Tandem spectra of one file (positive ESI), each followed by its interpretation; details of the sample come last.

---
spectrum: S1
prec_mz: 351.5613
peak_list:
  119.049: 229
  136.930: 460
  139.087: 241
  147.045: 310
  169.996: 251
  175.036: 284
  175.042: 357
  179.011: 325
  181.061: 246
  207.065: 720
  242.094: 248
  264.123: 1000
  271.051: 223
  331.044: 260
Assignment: By mass alone: 139.087 C7H11N2O+. Formula: undetermined. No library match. Observed at 276 s. CE 15.

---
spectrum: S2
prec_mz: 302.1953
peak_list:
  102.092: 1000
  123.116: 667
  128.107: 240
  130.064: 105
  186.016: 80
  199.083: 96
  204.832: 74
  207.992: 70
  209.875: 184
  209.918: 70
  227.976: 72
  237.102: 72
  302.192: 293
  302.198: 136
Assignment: By mass alone: 102.092 C5H12NO+. Formula: undetermined. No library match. Observed at 279 s. CE 15.

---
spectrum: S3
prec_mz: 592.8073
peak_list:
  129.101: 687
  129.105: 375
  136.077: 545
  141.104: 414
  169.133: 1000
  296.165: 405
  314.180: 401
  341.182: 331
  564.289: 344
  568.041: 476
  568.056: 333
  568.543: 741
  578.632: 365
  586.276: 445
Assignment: Likely multiply charged ion. Another ion of the same compound would help confirm this. The spectrum may be mixed. Observed at 279 s. CE 15.

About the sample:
Mass spectrometer: Waters SYNAPT G2-S
